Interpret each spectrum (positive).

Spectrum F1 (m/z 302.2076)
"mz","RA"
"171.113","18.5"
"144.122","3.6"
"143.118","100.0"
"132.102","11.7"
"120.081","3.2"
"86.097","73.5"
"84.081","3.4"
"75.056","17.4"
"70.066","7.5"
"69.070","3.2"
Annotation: Tentatively Gly-Leu-Ile, CCC(C)C(NC(=O)C(CC(C)C)NC(=O)CN)C(=O)O or a related isomer (C14H27N3O4, [M+H]+). RT 158 s.
Peaks:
- 70.066 C4H8N+
- 75.056 C2H7N2O+
- 86.097 C5H12N+
- 132.102 C6H14NO2+ loss of C8H14N2O2
- 143.118 C7H15N2O+ loss of C7H13NO3
- 171.113 C8H15N2O2+ loss of C6H13NO2
Ranked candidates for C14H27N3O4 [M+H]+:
- Gly-Ile-Ile, CCC(C)C(NC(=O)C(NC(=O)CN)C(C)CC)C(=O)O, p=0.17
- Gly-Leu-Ile, CCC(C)C(NC(=O)C(CC(C)C)NC(=O)CN)C(=O)O, p=0.05
- Gly-Ile-Leu, CCC(C)C(NC(=O)CN)C(=O)NC(CC(C)C)C(=O)O, p=0.04
- something else, p=0.74

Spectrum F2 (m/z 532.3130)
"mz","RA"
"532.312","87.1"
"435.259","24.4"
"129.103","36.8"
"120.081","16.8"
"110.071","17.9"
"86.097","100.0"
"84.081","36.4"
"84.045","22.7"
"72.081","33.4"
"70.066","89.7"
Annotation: Likely formula C25H43N5O6 ([M+Na]+, ion C25H43N5NaO6+). RT 159 s.
Peaks:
- 70.066 C4H8N+
- 72.081 C4H10N+
- 84.045 C4H6NO+
- 84.081 C5H10N+
- 86.097 C5H12N+
- 110.071 C5H8N3+
- 120.081 C8H10N+
- 129.103 C6H13N2O+
- 435.259 C20H36N4NaO5+ loss of C5H7NO
- 532.312 C25H43N5NaO6+ precursor

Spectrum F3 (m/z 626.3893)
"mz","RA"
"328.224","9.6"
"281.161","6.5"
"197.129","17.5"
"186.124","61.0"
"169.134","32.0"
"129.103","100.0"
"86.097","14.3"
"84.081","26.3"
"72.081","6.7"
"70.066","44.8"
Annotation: Ion formula probably C29H52N7O8+. RT 161 s.
Peaks:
- 70.066 C4H8N+
- 72.081 C4H10N+
- 84.081 C5H10N+
- 86.097 C5H12N+
- 129.103 C6H13N2O+
- 169.134 C9H17N2O+
- 186.124 C8H16N3O2+
- 197.129 C10H17N2O2+

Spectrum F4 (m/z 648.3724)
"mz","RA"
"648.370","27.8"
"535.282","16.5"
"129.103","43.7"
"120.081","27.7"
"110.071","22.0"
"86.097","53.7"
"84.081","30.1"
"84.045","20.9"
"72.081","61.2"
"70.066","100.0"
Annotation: Ion formula probably C29H51N7NaO8+. This ion alone may not settle the call. RT 162 s.
Peaks:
- 70.066 C4H8N+
- 72.081 C4H10N+
- 84.045 C4H6NO+
- 84.081 C5H10N+
- 86.097 C5H12N+
- 110.071 C5H8N3+
- 120.081 C8H10N+
- 129.103 C6H13N2O+
- 648.370 C29H51N7NaO8+ precursor

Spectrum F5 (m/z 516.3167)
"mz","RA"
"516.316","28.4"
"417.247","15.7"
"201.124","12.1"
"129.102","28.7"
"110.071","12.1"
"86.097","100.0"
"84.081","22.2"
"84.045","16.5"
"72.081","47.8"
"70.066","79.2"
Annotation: Ion formula probably C22H42N7O7+. This scan alone may not settle the call. RT 163 s.
Peaks:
- 70.066 C4H8N+
- 72.081 C4H10N+
- 84.045 C4H6NO+
- 84.081 C5H10N+
- 86.097 C5H12N+
- 110.071 C5H8N3+
- 129.102 C6H13N2O+
- 201.124 C9H17N2O3+
- 417.247 C17H33N6O6+ loss of C5H9NO
- 516.316 C22H42N7O7+ precursor

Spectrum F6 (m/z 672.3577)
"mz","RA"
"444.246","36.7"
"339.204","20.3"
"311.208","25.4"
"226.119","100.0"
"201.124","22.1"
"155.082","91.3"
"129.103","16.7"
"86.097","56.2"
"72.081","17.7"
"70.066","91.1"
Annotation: Ion formula probably C29H50N7O11+. RT 164 s.
Peaks:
- 70.066 C4H8N+
- 72.081 C4H10N+
- 86.097 C5H12N+
- 129.103 C6H13N2O+
- 155.082 C7H11N2O2+
- 201.124 C9H17N2O3+
- 226.119 C10H16N3O3+
- 339.204 C16H27N4O4+

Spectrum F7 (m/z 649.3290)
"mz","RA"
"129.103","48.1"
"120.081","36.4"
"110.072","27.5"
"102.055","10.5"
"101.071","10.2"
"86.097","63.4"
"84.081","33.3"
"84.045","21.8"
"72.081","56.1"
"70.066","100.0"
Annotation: Ion formula probably C29H45N8O9+. This scan alone may not settle the call. RT 164 s.
Peaks:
- 70.066 C4H8N+
- 72.081 C4H10N+
- 84.045 C4H6NO+
- 84.081 C5H10N+
- 86.097 C5H12N+
- 101.071 C4H9N2O+
- 102.055 C4H8NO2+
- 110.072 C5H8N3+
- 120.081 C8H10N+
- 129.103 C6H13N2O+

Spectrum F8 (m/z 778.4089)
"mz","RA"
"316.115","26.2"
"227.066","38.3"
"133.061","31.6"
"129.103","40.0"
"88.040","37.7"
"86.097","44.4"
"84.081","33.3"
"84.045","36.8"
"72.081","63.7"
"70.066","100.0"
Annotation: Ion formula probably C35H56N9O11+. This ion alone may not settle the call. RT 168 s.
Peaks:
- 70.066 C4H8N+
- 72.081 C4H10N+
- 84.045 C4H6NO+
- 84.081 C5H10N+
- 86.097 C5H12N+
- 88.040 C3H6NO2+
- 129.103 C6H13N2O+
- 133.061 C4H9N2O3+
- 227.066 C9H11N2O5+

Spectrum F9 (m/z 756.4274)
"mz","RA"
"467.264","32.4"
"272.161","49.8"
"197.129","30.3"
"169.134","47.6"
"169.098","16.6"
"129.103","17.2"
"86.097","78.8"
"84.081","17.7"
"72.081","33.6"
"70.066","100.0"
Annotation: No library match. Tentative formulas, best first: C37H62N3O13+, score 0.15. Small ions: 169.134 C9H17N2O+, 169.098 C8H13N2O2+, 129.103 C6H13N2O+, 86.097 C5H12N+, 84.081 C5H10N+, 72.081 C4H10N+, 70.066 C4H8N+. Often a marker: 86.097 (leucine or isoleucine immonium), 84.081 (lysine or pipecolate immonium), 70.066 (proline immonium); isomers are possible. RT 168 s.

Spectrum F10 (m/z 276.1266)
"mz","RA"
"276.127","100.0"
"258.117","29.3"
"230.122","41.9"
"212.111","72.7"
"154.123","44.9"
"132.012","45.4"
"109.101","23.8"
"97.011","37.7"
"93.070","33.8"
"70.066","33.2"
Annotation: Tentatively 2-(7-carboxyheptyl)-1,3-thiazolidine-4-carboxylic acid, O=C(O)CCCCCCCC1NC(C(=O)O)CS1 (C12H21NO4S, [M+H]+). Class: Carboxylic acids and derivatives. RT 169 s.
Peaks:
- 70.066 C4H8N+
- 93.070 C7H9+ loss of C5H13NO4S
- 97.011 C5H5S+ loss of C7H17NO4
- 109.101 C8H13+ loss of C4H9NO4S
- 132.012 C4H6NO2S+ loss of C8H16O2
- 154.123 C9H16NO+ loss of C3H6O3S
- 212.111 C11H18NOS+ loss of CH2O2 + H2O
- 230.122 C11H20NO2S+ loss of CH2O2
- 258.117 C12H20NO3S+ loss of H2O
- 276.127 C12H22NO4S+ precursor
Ranked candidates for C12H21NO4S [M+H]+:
- 2-(7-carboxyheptyl)-1,3-thiazolidine-4-carboxylic acid, O=C(O)CCCCCCCC1NC(C(=O)O)CS1, p=0.67
- something else, p=0.33

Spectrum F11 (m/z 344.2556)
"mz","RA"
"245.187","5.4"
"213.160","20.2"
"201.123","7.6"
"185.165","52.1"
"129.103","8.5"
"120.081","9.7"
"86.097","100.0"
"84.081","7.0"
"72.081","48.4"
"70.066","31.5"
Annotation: Tentatively Val-Leu-Ile, CCC(C)C(NC(=O)C(CC(C)C)NC(=O)C(N)C(C)C)C(=O)O or a related isomer (C17H33N3O4, [M+H]+). RT 172 s.
Peaks:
- 70.066 C4H8N+
- 72.081 C4H10N+
- 84.081 C5H10N+
- 86.097 C5H12N+
- 120.081 C8H10N+
- 129.103 C6H13N2O+
- 185.165 C10H21N2O+ loss of C7H13NO3
- 201.123 C9H17N2O3+ loss of C8H17NO
- 213.160 C11H21N2O2+ loss of C6H13NO2
- 245.187 C12H25N2O3+ loss of C5H9NO
Ranked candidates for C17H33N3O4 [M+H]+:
- Val-Ile-Ile, CCC(C)C(NC(=O)C(NC(=O)C(N)C(C)C)C(C)CC)C(=O)O, p=0.06
- Val-Ile-Leu, CCC(C)C(NC(=O)C(N)C(C)C)C(=O)NC(CC(C)C)C(=O)O, p=0.04
- Val-Leu-Ile, CCC(C)C(NC(=O)C(CC(C)C)NC(=O)C(N)C(C)C)C(=O)O, p=0.03
- something else, p=0.87

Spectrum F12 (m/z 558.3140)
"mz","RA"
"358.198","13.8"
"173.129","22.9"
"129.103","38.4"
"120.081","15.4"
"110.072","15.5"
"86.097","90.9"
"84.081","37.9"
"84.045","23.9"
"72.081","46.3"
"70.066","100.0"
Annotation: Likely formula C25H43N5O9 ([M+H]+, ion C25H44N5O9+). This scan alone may not settle the call. RT 173 s.
Peaks:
- 70.066 C4H8N+
- 72.081 C4H10N+
- 84.045 C4H6NO+
- 84.081 C5H10N+
- 86.097 C5H12N+
- 110.072 C5H8N3+
- 120.081 C8H10N+
- 129.103 C6H13N2O+
- 173.129 C8H17N2O2+
- 358.198 C16H28N3O6+

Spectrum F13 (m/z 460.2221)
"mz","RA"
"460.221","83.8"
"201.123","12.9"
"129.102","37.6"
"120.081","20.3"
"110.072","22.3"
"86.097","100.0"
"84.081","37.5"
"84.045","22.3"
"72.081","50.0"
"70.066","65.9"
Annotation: Likely formula C25H31N3O4 ([M+Na]+, ion C25H31N3NaO4+). RT 174 s.
Peaks:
- 70.066 C4H8N+
- 72.081 C4H10N+
- 84.045 C4H6NO+
- 84.081 C5H10N+
- 86.097 C5H12N+
- 110.072 C5H8N3+
- 120.081 C8H10N+
- 129.102 C6H13N2O+
- 201.123 C9H17N2O3+
- 460.221 C25H31N3NaO4+ precursor
Ranked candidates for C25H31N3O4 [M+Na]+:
- Dicoumaroyl Spermidine, O=C(C=Cc1ccc(O)cc1)NCCCCNCCCNC(=O)C=Cc1ccc(O)cc1, p=0.14
- O=C1CC(c2ccc(O)cc2)NCCCN(C(=O)C=Cc2ccc(O)cc2)CCCCN1, p=0.13
- Lunarine, O=C1CCC23C=CC(=O)NCCCCNCCCNC(=O)C=Cc4ccc(c2c4)OC3C1, p=0.08
- something else, p=0.65

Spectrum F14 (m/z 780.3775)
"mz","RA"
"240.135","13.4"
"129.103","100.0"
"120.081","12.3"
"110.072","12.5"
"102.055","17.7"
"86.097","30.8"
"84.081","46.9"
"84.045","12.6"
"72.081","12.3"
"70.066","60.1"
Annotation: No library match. No confident formula. Small ions: 129.103 C6H13N2O+, 120.081 C8H10N+, 110.072 C5H8N3+, 102.055 C4H8NO2+, 86.097 C5H12N+, 84.081 C5H10N+, 84.045 C4H6NO+, 72.081 C4H10N+, 70.066 C4H8N+. Often a marker: 86.097 (leucine or isoleucine immonium), 84.081 (lysine or pipecolate immonium), 70.066 (proline immonium); isomers are possible. RT 174 s.

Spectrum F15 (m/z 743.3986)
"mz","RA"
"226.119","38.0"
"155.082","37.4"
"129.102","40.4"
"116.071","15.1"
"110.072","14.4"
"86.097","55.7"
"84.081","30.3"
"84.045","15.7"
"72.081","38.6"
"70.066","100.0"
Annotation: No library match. No confident formula. Small ions: 155.082 C7H11N2O2+, 129.102 C6H13N2O+, 116.071 C5H10NO2+, 110.072 C5H8N3+, 86.097 C5H12N+, 84.081 C5H10N+, 84.045 C4H6NO+, 72.081 C4H10N+, 70.066 C4H8N+. Often a marker: 86.097 (leucine or isoleucine immonium), 84.081 (lysine or pipecolate immonium), 84.045 (glutamate or glutamine fragment); isomers are possible. RT 174 s.

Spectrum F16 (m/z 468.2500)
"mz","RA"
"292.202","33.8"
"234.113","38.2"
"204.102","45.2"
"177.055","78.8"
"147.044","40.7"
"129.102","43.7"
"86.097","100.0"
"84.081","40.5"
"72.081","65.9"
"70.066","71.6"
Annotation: Tentatively COc1cc(C=CC(=O)N(CCCCN)CCCNC(=O)C=Cc2ccc(O)cc2)ccc1O or a related isomer (C26H33N3O5, [M+H]+). RT 180 s.
Peaks:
- 70.066 C4H8N+
- 72.081 C4H10N+
- 84.081 C5H10N+
- 86.097 C5H12N+
- 129.102 C6H13N2O+
- 147.044 C9H7O2+
- 177.055 C10H9O3+
- 204.102 C12H14NO2+
- 234.113 C13H16NO3+
- 292.202 C16H26N3O2+ loss of C10H8O3
Ranked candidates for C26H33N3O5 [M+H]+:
- COc1cc(C=CC(=O)N(CCCCN)CCCNC(=O)C=Cc2ccc(O)cc2)ccc1O, p=0.09
- COc1cc(C=CC(=O)NCCCCNCCCNC(=O)C=Cc2ccc(O)cc2)ccc1O, p=0.07
- COc1cc(C=CC(=O)NCCCN(CCCCN)C(=O)C=Cc2ccc(O)cc2)ccc1O, p=0.06
- COc1cc(C=CC(=O)NCCCNCCCCNC(=O)C=Cc2ccc(O)cc2)ccc1O, p=0.06
- something else, p=0.72

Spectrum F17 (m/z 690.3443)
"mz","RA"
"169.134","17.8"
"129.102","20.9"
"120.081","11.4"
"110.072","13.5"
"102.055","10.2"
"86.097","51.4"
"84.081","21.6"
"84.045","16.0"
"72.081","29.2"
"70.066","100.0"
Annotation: Likely formula C32H47N7O10 ([M+H]+, ion C32H48N7O10+). This scan alone may not settle the call. RT 180 s.
Peaks:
- 70.066 C4H8N+
- 72.081 C4H10N+
- 84.045 C4H6NO+
- 84.081 C5H10N+
- 86.097 C5H12N+
- 102.055 C4H8NO2+
- 110.072 C5H8N3+
- 120.081 C8H10N+
- 129.102 C6H13N2O+
- 169.134 C9H17N2O+
Ranked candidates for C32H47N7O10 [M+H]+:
- CC(C)C(N)C(=O)NC(CC(=O)O)C(=O)N1CCCC1C(=O)NC(C(=O)NC(CC(N)=O)C(=O)NC(Cc1ccccc1)C(=O)O)C(C)C (in silico), p=0.12
- something else, p=0.88

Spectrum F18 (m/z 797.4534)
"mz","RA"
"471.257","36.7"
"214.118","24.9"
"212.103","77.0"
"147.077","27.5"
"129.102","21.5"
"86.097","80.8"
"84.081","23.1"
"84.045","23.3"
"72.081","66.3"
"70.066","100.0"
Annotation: Likely formula C35H60N10O11 ([M+H]+, ion C35H61N10O11+). Class: Polypeptides. RT 182 s.
Peaks:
- 70.066 C4H8N+
- 72.081 C4H10N+
- 84.045 C4H6NO+
- 84.081 C5H10N+
- 86.097 C5H12N+
- 129.102 C6H13N2O+
- 147.077 C5H11N2O3+
- 212.103 C9H14N3O3+
- 214.118 C7H14N6O2+•

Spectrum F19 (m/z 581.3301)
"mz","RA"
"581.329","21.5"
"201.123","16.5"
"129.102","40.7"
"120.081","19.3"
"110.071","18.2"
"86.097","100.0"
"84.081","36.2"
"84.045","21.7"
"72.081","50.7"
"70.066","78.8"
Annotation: Ion formula probably C25H46N6NaO8+. This ion alone may not settle the call. RT 182 s.
Peaks:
- 70.066 C4H8N+
- 72.081 C4H10N+
- 84.045 C4H6NO+
- 84.081 C5H10N+
- 86.097 C5H12N+
- 110.071 C5H8N3+
- 120.081 C8H10N+
- 129.102 C6H13N2O+
- 201.123 C9H17N2O3+
- 581.329 C25H46N6NaO8+ precursor

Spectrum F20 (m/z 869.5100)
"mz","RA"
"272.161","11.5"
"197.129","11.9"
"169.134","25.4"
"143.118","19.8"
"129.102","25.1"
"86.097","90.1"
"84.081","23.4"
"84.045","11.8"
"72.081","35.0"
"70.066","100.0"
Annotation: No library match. No confident formula. Small ions: 169.134 C9H17N2O+, 143.118 C7H15N2O+, 129.102 C6H13N2O+, 86.097 C5H12N+, 84.081 C5H10N+, 84.045 C4H6NO+, 72.081 C4H10N+, 70.066 C4H8N+. Often a marker: 86.097 (leucine or isoleucine immonium), 84.081 (lysine or pipecolate immonium), 70.066 (proline immonium); isomers are possible. RT 184 s.

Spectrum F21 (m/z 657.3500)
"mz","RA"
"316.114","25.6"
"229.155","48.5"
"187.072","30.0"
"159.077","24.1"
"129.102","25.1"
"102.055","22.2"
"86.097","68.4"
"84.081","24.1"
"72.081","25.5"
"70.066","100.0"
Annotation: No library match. Tentative formulas, best first: C34H49N4O9+, score 0.10. Small ions: 159.077 C6H11N2O3+, 129.102 C6H13N2O+, 102.055 C4H8NO2+, 86.097 C5H12N+, 84.081 C5H10N+, 72.081 C4H10N+, 70.066 C4H8N+. Often a marker: 86.097 (leucine or isoleucine immonium), 84.081 (lysine or pipecolate immonium), 70.066 (proline immonium); isomers are possible. RT 185 s.

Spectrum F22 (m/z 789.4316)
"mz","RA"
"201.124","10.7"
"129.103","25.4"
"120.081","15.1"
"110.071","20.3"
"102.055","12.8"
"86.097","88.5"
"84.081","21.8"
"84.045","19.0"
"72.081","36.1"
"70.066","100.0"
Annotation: Ion formula probably C33H61N10O10S+. This scan alone may not settle the call. RT 187 s.
Peaks:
- 70.066 C4H8N+
- 72.081 C4H10N+
- 84.045 C4H6NO+
- 84.081 C5H10N+
- 86.097 C5H12N+
- 102.055 C4H8NO2+
- 110.071 C5H8N3+
- 120.081 C8H10N+
- 129.103 C6H13N2O+
- 201.124 C9H17N2O3+

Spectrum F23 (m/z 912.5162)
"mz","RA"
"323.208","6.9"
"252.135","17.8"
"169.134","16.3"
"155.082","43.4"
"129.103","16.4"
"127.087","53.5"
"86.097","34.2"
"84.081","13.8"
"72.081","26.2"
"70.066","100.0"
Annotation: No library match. No confident formula. Small ions: 169.134 C9H17N2O+, 155.082 C7H11N2O2+, 129.103 C6H13N2O+, 127.087 C6H11N2O+, 86.097 C5H12N+, 84.081 C5H10N+, 72.081 C4H10N+, 70.066 C4H8N+. Often a marker: 86.097 (leucine or isoleucine immonium), 70.066 (proline immonium); isomers are possible. RT 187 s.

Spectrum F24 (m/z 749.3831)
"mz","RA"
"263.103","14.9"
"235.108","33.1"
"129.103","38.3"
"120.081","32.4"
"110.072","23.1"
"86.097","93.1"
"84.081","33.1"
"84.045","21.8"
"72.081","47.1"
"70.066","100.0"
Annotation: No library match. Tentative formulas, best first: C33H57N4O15+, score 0.36. Small ions: 129.103 C6H13N2O+, 120.081 C8H10N+, 110.072 C5H8N3+, 86.097 C5H12N+, 84.081 C5H10N+, 84.045 C4H6NO+, 72.081 C4H10N+, 70.066 C4H8N+. Often a marker: 120.081 (phenylalanine immonium), 110.072 (histidine immonium), 86.097 (leucine or isoleucine immonium); isomers are possible. RT 187 s.

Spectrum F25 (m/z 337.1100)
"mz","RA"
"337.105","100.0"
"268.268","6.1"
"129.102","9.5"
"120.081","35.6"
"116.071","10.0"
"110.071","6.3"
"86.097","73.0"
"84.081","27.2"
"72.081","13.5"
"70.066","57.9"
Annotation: Ion formula probably C16H18NO7+. The selected precursor is its M+1 isotope peak. RT 189 s.

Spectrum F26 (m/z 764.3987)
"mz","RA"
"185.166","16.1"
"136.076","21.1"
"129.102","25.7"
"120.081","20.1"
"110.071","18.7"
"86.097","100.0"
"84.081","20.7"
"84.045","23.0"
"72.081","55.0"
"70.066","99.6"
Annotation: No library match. No confident formula. Small ions: 136.076 C8H10NO+, 129.102 C6H13N2O+, 120.081 C8H10N+, 110.071 C5H8N3+, 86.097 C5H12N+, 84.081 C5H10N+, 84.045 C4H6NO+, 72.081 C4H10N+, 70.066 C4H8N+. Often a marker: 136.076 (tyrosine immonium), 120.081 (phenylalanine immonium), 110.071 (histidine immonium); isomers are possible. RT 198 s.

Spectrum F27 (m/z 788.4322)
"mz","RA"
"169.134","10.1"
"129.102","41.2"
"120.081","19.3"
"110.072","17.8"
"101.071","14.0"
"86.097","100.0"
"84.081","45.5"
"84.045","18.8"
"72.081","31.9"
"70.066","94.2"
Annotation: Ion formula probably C37H58N9O10+. This scan alone may not settle the call. RT 201 s.
Peaks:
- 70.066 C4H8N+
- 72.081 C4H10N+
- 84.045 C4H6NO+
- 84.081 C5H10N+
- 86.097 C5H12N+
- 101.071 C4H9N2O+
- 110.072 C5H8N3+
- 120.081 C8H10N+
- 129.102 C6H13N2O+
- 169.134 C9H17N2O+

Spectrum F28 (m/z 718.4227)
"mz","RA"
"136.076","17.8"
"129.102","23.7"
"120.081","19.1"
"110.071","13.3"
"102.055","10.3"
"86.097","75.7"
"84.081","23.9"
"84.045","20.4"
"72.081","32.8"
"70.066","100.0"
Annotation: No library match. No confident formula. Small ions: 136.076 C8H10NO+, 129.102 C6H13N2O+, 120.081 C8H10N+, 110.071 C5H8N3+, 102.055 C4H8NO2+, 86.097 C5H12N+, 84.081 C5H10N+, 84.045 C4H6NO+, 72.081 C4H10N+, 70.066 C4H8N+. Often a marker: 136.076 (tyrosine immonium), 120.081 (phenylalanine immonium), 86.097 (leucine or isoleucine immonium); isomers are possible. RT 201 s.

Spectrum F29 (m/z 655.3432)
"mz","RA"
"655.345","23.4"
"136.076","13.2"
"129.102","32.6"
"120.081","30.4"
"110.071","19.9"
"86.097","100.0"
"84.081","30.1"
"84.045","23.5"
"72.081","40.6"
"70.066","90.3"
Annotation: Likely formula C31H48N6O8 ([M+Na]+, ion C31H48N6NaO8+). This ion alone may not settle the call. RT 203 s.
Peaks:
- 70.066 C4H8N+
- 72.081 C4H10N+
- 84.045 C4H6NO+
- 84.081 C5H10N+
- 86.097 C5H12N+
- 110.071 C5H8N3+
- 120.081 C8H10N+
- 129.102 C6H13N2O+
- 136.076 C8H10NO+
- 655.345 C31H48N6NaO8+ precursor

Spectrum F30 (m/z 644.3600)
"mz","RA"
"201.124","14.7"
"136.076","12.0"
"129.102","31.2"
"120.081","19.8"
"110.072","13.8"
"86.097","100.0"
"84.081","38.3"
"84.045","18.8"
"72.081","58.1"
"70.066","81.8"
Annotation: Ion formula probably C28H50N7O10+. This spectrum alone may not be enough to confirm it. RT 205 s.
Peaks:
- 70.066 C4H8N+
- 72.081 C4H10N+
- 84.045 C4H6NO+
- 84.081 C5H10N+
- 86.097 C5H12N+
- 110.072 C5H8N3+
- 120.081 C8H10N+
- 129.102 C6H13N2O+
- 136.076 C8H10NO+
- 201.124 C9H17N2O3+

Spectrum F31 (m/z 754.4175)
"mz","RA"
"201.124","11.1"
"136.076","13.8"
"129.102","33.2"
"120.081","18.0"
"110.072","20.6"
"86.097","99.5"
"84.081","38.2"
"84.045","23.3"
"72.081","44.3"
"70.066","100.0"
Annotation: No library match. No confident formula. Small ions: 136.076 C8H10NO+, 129.102 C6H13N2O+, 120.081 C8H10N+, 110.072 C5H8N3+, 86.097 C5H12N+, 84.081 C5H10N+, 84.045 C4H6NO+, 72.081 C4H10N+, 70.066 C4H8N+. Often a marker: 120.081 (phenylalanine immonium), 110.072 (histidine immonium), 86.097 (leucine or isoleucine immonium); isomers are possible. RT 214 s.

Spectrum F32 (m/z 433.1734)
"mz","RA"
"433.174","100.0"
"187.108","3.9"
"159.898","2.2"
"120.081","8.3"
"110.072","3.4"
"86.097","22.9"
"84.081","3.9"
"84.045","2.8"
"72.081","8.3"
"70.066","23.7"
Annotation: Ion formula probably C23H26N2NaO5+. RT 214 s.
Peaks:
- 70.066 C4H8N+
- 72.081 C4H10N+
- 84.045 C4H6NO+
- 84.081 C5H10N+
- 86.097 C5H12N+
- 120.081 C8H10N+
- 187.108 C8H15N2O3+
- 433.174 C23H26N2NaO5+ precursor

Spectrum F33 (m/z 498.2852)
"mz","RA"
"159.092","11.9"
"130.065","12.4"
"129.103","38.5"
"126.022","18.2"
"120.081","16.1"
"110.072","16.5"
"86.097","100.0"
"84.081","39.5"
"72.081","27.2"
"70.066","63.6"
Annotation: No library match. No confident formula. Small ions: 159.092 C10H11N2+, 130.065 C9H8N+, 129.103 C6H13N2O+, 120.081 C8H10N+, 110.072 C5H8N3+, 86.097 C5H12N+, 84.081 C5H10N+, 72.081 C4H10N+, 70.066 C4H8N+. Often a marker: 120.081 (phenylalanine immonium), 110.072 (histidine immonium), 86.097 (leucine or isoleucine immonium); isomers are possible. RT 217 s.

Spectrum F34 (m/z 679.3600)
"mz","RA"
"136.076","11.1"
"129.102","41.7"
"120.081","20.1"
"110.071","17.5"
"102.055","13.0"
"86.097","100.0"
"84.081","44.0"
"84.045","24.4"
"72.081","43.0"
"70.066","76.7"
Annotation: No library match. Tentative formulas, best first: C38H51N2O9+, score 0.08. Small ions: 136.076 C8H10NO+, 129.102 C6H13N2O+, 120.081 C8H10N+, 110.071 C5H8N3+, 102.055 C4H8NO2+, 86.097 C5H12N+, 84.081 C5H10N+, 84.045 C4H6NO+, 72.081 C4H10N+, 70.066 C4H8N+. Often a marker: 120.081 (phenylalanine immonium), 110.071 (histidine immonium), 86.097 (leucine or isoleucine immonium); isomers are possible. RT 218 s.

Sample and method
Sample origin: Mus musculus
Instrument: Q Exactive
Study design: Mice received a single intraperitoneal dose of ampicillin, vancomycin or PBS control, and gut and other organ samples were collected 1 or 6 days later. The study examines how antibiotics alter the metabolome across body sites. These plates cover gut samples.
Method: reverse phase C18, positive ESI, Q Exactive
Material: duodenum
Extract: methanol-water (1:1)
Dataset: ABX 3D Mouse Plates 1-16
